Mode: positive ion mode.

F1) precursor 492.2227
peak_list = [(196.061, 100, "C9H10NO4+"), (227.084, 48), (214.071, 45, "C9H12NO5+"), (161.108, 45), (135.081, 44, "C9H11O+"), (173.096, 42, "C12H13O+"), (194.045, 41, "C9H8NO4+"), (256.082, 35, "C11H14NO6+"), (105.070, 25, "C8H9+"), (159.117, 23, "C12H15+"), (124.040, 23, "C6H6NO2+"), (60.057, 21), (213.128, 20, "C15H17O+"), (336.160, 19)]
Annotation: C25H34NO9+; most likely C25H33NO9 as [M+H]+. No structure assigned. This scan alone may not settle the call. (p = 0.73). RT = 8.4 min

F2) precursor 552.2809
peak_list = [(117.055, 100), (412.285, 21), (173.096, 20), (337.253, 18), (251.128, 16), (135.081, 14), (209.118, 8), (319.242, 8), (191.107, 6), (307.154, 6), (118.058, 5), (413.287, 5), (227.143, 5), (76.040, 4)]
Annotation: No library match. Tentative formulas, best first: C28H42NO10+ (83% of fragment height). Top candidate: [M+NH4]+ of C28H38O10. If C28H42NO10+: peaks explained: 412.285 C26H38NO3+, 337.253 C24H33O+, 319.242 C24H31+, 307.154 C17H23O5+, 251.128 C14H19O4+, 227.143 C16H19O+, 209.118 C12H17O3+, 191.107 C12H15O2+, 173.096 C12H13O+, 135.081 C9H11O+, 117.055 C5H9O3+. RT = 8.5 min

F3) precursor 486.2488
peak_list = [(227.084, 100), (257.226, 59, "C19H29+"), (229.080, 35), (336.160, 33, "C21H22NO3+"), (135.081, 33, "C9H11O+"), (151.039, 30, "C8H7O3+"), (211.112, 24, "C15H15O+"), (239.107, 22, "C16H15O2+"), (318.150, 21), (213.128, 19, "C15H17O+"), (185.133, 18, "C14H17+"), (364.155, 17), (228.087, 16), (101.060, 16, "C5H9O2+")]
Annotation: Best ion formula, uncertain: C27H36NO7+. This scan alone may not settle the call. (p = 0.77). RT = 8.4 min

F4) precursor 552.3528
peak_list = [(412.285, 100, "C23H40O6+•"), (117.055, 94, "C5H9O3+"), (337.253, 94), (319.242, 49), (413.288, 31), (227.143, 29, "C16H19O+"), (173.096, 27, "C12H13O+"), (338.256, 26), (135.081, 22, "C9H11O+"), (209.133, 21, "C16H17+"), (209.117, 19, "C12H17O3+"), (76.040, 19, "C2H6NO2+"), (213.164, 15, "C16H21+"), (158.082, 14, "C7H12NO3+")]
Annotation: Best ion formula, uncertain: C30H50NO8+. Another ion of the same compound would help confirm this. (p = 0.75). RT = 8.5 min

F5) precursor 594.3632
peak_list = [(337.253, 100, "C24H33O+"), (412.285, 98, "C26H38NO3+"), (319.242, 53, "C24H31+"), (227.143, 33, "C16H19O+"), (413.288, 30), (209.133, 27, "C16H17+"), (338.256, 26), (76.040, 23, "C2H6NO2+"), (158.081, 20, "C7H12NO3+"), (320.246, 14), (213.164, 14, "C16H21+"), (129.055, 12, "C6H9O3+"), (199.149, 10, "C15H19+"), (227.178, 10)]
Annotation: C32H52NO9+; most likely C32H51NO9 as [M+H]+. No structure assigned. (p = 0.79). RT = 8.5 min

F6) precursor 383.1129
peak_list = [(151.039, 100, "C8H7O3+"), (233.081, 54, "C13H13O4+"), (205.086, 21, "C12H13O3+"), (105.071, 11, "C8H9+"), (152.043, 9), (234.084, 7)]
Annotation: C21H19O7+; most likely C21H18O7 as [M+H]+. No structure assigned. (p = 0.86). RT = 8.4 min.
Ranked candidates: mitorubrin, CC=CC1=CC2=CC(=O)C(C)(OC(=O)c3c(C)cc(O)cc3O)C(=O)C2=CO1 as [M+H]+: 32%; Talaraculone F, Cc1cc(O)cc(O)c1C(=O)OC1C2=COC(C=CCO)=CC2=CC(=O)C1(C)O as [M+H-H2O]+: 6%; Purpurquinone C, CC=CC1=CC2=CC(=O)C(C)(OC(=O)c3c(C)cc(O)cc3O)C(=O)C2(O)CO1 as [M+H-H2O]+: 5%; something else: 57%

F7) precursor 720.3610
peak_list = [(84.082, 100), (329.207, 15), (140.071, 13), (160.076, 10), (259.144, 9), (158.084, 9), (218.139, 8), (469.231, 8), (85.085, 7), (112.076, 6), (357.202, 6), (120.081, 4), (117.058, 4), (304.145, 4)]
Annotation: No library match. Formula: undetermined. Small ions: 112.076 C6H10NO+, 84.082 C5H10N+. Possible markers: 84.082 (lysine or pipecolate immonium). RT = 8.6 min

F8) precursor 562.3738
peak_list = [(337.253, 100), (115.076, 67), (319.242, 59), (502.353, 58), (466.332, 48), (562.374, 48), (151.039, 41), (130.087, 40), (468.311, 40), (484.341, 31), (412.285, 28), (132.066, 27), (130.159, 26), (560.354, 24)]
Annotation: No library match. Formula: undetermined. Mass differences fit C2H4O2 to 502.353. Small ions: 132.066 C5H10NO3+, 130.159 C8H20N+, 130.087 C6H12NO2+, 115.076 C6H11O2+. RT = 8.4 min

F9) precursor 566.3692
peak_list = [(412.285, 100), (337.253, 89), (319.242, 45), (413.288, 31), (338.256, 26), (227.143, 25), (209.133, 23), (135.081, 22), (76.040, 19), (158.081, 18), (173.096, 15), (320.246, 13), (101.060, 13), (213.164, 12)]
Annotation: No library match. Formula: undetermined. Small ions: 135.081 C9H11O+, 101.060 C5H9O2+, 76.040 C2H6NO2+. RT = 8.5 min

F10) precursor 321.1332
peak_list = [(105.071, 100, "C8H9+"), (97.102, 16, "C7H13+"), (129.055, 15, "C6H9O3+"), (106.074, 9), (111.044, 6, "C6H7O2+"), (101.060, 5, "C5H9O2+")]
Annotation: C17H21O6+; most likely C17H20O6 as [M+H]+. No structure assigned. (p = 0.74). RT = 8.6 min

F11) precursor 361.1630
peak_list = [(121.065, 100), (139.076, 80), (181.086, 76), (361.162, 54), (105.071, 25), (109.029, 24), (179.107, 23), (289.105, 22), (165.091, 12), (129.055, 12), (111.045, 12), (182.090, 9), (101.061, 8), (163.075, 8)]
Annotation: The ion at 181.086 would be the monomer if this is a proton-bound dimer. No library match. Formula: undetermined. Small ions: 129.055 C6H9O3+, 121.065 C8H9O+, 111.045 C6H7O2+, 109.029 C6H5O2+, 105.071 C8H9+, 101.061 C5H9O2+. RT = 8.4 min

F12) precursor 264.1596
peak_list = [(180.102, 100, "C10H14NO2+"), (225.112, 84), (134.097, 41, "C9H12N+"), (115.076, 36, "C6H11O2+"), (111.045, 35, "C6H7O2+"), (120.081, 20, "C8H10N+"), (166.086, 15, "C9H12NO2+"), (181.106, 11), (262.253, 10), (105.071, 8, "C8H9+"), (73.066, 8, "C4H9O+"), (85.066, 6, "C5H9O+"), (125.060, 5, "C7H9O2+"), (231.024, 4)]
Annotation: C15H22NO3+; most likely C15H21NO3 as [M+H]+. No structure assigned. Class: Carboxylic acids and derivatives. (p = 0.75). RT = 8.4 min

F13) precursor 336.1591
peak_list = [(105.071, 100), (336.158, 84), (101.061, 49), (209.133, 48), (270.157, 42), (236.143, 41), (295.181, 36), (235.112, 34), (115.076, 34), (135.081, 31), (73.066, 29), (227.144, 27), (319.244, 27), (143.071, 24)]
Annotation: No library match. Tentative formulas, best first: C21H22NO3+ (75% of fragment height). Top candidate: [M+H]+ of C21H21NO3. If C21H22NO3+: fragments: 235.112 C17H15O+, 227.144 C16H19O+, 209.133 C16H17+, 143.071 C7H11O3+, 135.081 C9H11O+, 115.076 C6H11O2+, 105.071 C8H9+, 101.061 C5H9O2+, 73.066 C4H9O+. RT = 8.4 min

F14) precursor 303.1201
peak_list = [(105.071, 100, "C8H9+"), (101.060, 33, "C5H9O2+"), (303.120, 26, "C15H20NaO5+ (precursor)"), (161.096, 16, "C11H13O+"), (73.066, 14, "C4H9O+"), (115.076, 8, "C6H11O2+"), (120.081, 6), (261.124, 6)]
Annotation: C15H20NaO5+; most likely C15H20O5 as [M+Na]+. No structure assigned. Another ion of the same compound would help confirm this. (p = 0.70). RT = 8.5 min

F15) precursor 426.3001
peak_list = [(263.055, 100), (90.056, 71, "C3H8NO2+"), (337.253, 66, "C24H33O+"), (165.091, 48, "C10H13O2+"), (379.081, 45), (121.065, 44, "C8H9O+"), (337.141, 42), (396.144, 41), (135.081, 35, "C9H11O+"), (105.071, 34, "C8H9+"), (319.242, 31, "C24H31+"), (187.074, 28), (355.044, 22), (227.143, 19, "C16H19O+")]
Annotation: C27H40NO3+; most likely C27H43NO5 as [M+H-2H2O]+. No structure assigned. Class: Steroids and steroid derivatives. (p = 0.84). RT = 8.4 min

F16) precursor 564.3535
peak_list = [(337.253, 100, "C24H33O+"), (412.285, 70, "C26H38NO3+"), (319.242, 54), (132.066, 39, "C5H10NO3+"), (468.311, 38, "C29H42NO4+"), (227.143, 34, "C16H19O+"), (135.081, 32, "C9H11O+"), (209.117, 27, "C12H17O3+"), (173.096, 25, "C12H13O+"), (209.133, 23, "C16H17+"), (117.055, 19, "C5H9O3+"), (213.164, 17, "C16H21+"), (469.315, 15), (338.256, 15)]
Annotation: Best ion formula, uncertain: C31H50NO8+. (p = 0.51). RT = 8.4 min

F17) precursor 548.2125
peak_list = [(135.081, 100, "C9H11O+"), (151.039, 47, "C8H7O3+"), (336.159, 47, "C21H22NO3+"), (318.149, 45, "C21H20NO2+"), (211.112, 44, "C15H15O+"), (173.096, 44, "C12H13O+"), (185.133, 42, "C14H17+"), (209.117, 40, "C12H17O3+"), (239.106, 39, "C16H15O2+"), (213.127, 39, "C15H17O+"), (265.123, 39, "C18H17O2+"), (337.252, 30), (319.128, 30, "C13H21NO8+•"), (364.155, 29, "C22H22NO4+")]
Annotation: C27H34NO11+; most likely C27H33NO11 as [M+H]+. No structure assigned. (p = 0.78). RT = 8.5 min

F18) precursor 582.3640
peak_list = [(337.253, 100), (468.311, 69, "C29H42NO4+"), (412.285, 69, "C23H40O6+•"), (319.242, 43, "C24H31+"), (486.321, 40, "C29H44NO5+"), (132.066, 40, "C5H10NO3+"), (338.256, 24), (469.314, 20), (227.143, 19, "C16H19O+"), (487.325, 16), (209.133, 15, "C16H17+"), (413.287, 14), (150.076, 13, "C5H12NO4+"), (213.164, 13, "C16H21+")]
Annotation: Best ion formula, uncertain: C31H52NO9+. Another ion of the same compound would help confirm this. (p = 0.87). RT = 8.4 min

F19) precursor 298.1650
peak_list = [(143.071, 100, "C7H11O3+"), (121.065, 23, "C8H9O+"), (73.066, 11, "C4H9O+"), (144.074, 9), (81.071, 9, "C6H9+"), (115.076, 6, "C6H11O2+"), (147.117, 5, "C11H15+"), (105.071, 5, "C8H9+")]
Annotation: C15H24NO5+; most likely C15H20O5 as [M+NH4]+. No structure assigned. (p = 0.85). RT = 8.6 min

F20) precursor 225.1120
peak_list = [(111.045, 100, "C6H7O2+"), (115.076, 76, "C6H11O2+"), (225.112, 66, "C12H17O4+ (precursor)"), (73.066, 22, "C4H9O+"), (125.060, 17, "C7H9O2+"), (112.048, 6), (123.081, 6, "C8H11O+"), (135.081, 5, "C9H11O+"), (116.079, 5), (101.060, 4, "C5H9O2+")]
Annotation: C12H17O4+; most likely C12H16O4 as [M+H]+. No structure assigned. (p = 0.89). RT = 8.5 min

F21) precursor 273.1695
peak_list = [(101.060, 100, "C5H9O2+"), (139.076, 58, "C8H11O2+"), (157.086, 57, "C8H13O3+"), (73.066, 49, "C4H9O+"), (111.081, 45, "C7H11O+"), (213.128, 29), (71.087, 27, "C5H11+"), (101.024, 23, "C4H5O3+"), (83.086, 22, "C6H11+"), (241.122, 21), (233.081, 18), (129.092, 16, "C7H13O2+"), (105.071, 15, "C8H9+"), (225.164, 12)]
Annotation: Best ion formula, uncertain: C14H25O5+. Another ion of the same compound would help confirm this. (p = 0.75). RT = 8.4 min

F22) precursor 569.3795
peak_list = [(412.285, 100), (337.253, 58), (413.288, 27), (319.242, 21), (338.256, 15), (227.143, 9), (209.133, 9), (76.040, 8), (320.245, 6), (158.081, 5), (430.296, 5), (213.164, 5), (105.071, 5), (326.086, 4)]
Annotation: C30H53N2O8+; most likely C30H49NO8 as [M+NH4]+. No structure assigned. RT = 8.5 min

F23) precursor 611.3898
peak_list = [(412.285, 100, "C23H40O6+•"), (337.253, 60), (413.288, 32), (319.242, 23, "C24H31+"), (338.256, 16), (227.143, 10, "C16H19O+"), (209.133, 8, "C16H17+"), (158.081, 8, "C7H12NO3+"), (76.040, 7, "C2H6NO2+"), (129.055, 6, "C6H9O3+"), (320.246, 5), (213.164, 5, "C16H21+"), (414.291, 4)]
Annotation: C32H55N2O9+; most likely C32H51NO9 as [M+NH4]+. No structure assigned. Class: Steroids and steroid derivatives. (p = 0.80). RT = 8.5 min

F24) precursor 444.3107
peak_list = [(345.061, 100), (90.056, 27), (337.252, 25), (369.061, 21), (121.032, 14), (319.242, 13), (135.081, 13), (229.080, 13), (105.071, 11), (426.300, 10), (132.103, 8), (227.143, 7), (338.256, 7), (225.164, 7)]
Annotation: The ion is C27H42NO4+. Some main peaks are unassigned, so the spectrum may be mixed. RT = 8.4 min

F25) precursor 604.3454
peak_list = [(604.348, 100, "C31H51NNaO9+ (precursor)"), (544.325, 98, "C29H47NNaO7+"), (545.328, 35), (486.253, 10), (546.332, 5)]
Annotation: Best ion formula, uncertain: C31H51NNaO9+. (p = 0.69). RT = 8.3 min

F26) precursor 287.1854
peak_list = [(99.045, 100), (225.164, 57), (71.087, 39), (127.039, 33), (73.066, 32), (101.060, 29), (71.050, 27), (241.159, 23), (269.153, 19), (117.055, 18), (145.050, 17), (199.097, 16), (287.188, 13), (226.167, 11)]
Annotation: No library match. Formula: undetermined. Small ions: 127.039 C6H7O3+, 117.055 C5H9O3+, 101.060 C5H9O2+, 99.045 C5H7O2+, 73.066 C4H9O+, 71.087 C5H11+, 71.050 C4H7O+. RT = 8.5 min

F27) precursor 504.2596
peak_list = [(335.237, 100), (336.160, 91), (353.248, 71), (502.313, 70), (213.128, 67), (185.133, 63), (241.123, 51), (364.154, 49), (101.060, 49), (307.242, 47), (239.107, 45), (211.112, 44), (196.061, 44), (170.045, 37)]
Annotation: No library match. Formula: undetermined. Small ions: 101.060 C5H9O2+. RT = 8.4 min

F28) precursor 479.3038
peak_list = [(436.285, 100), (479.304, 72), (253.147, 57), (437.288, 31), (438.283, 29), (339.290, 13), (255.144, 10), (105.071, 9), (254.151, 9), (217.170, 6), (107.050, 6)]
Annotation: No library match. Formula: undetermined. Small ions: 107.050 C7H7O+, 105.071 C8H9+. RT = 8.6 min

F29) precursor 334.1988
peak_list = [(334.199, 100, "C17H29NNaO4+ (precursor)"), (235.131, 12, "C12H20NaO3+"), (105.071, 10, "C8H9+"), (289.071, 9), (83.050, 5, "C5H7O+"), (121.065, 5, "C8H9O+"), (101.061, 4, "C5H9O2+"), (135.081, 3, "C9H11O+"), (115.076, 3, "C6H11O2+"), (316.133, 3), (251.056, 2), (137.060, 2, "C8H9O2+"), (143.071, 2, "C7H11O3+"), (117.055, 2, "C5H9O3+")]
Annotation: C17H29NNaO4+; most likely C17H29NO4 as [M+Na]+. No structure assigned. Class: Carboxylic acids and derivatives. Another ion of the same compound would help confirm this. (p = 0.88). RT = 8.5 min

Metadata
Sample origin: Fusarium fujikuroi
MS platform: Q Exactive
Sample metadata: material: culture extract; medium: low-nitrogen ICI medium (6 mM NH4NO3); treatment: unconditioned medium control
Dataset: Fusarium
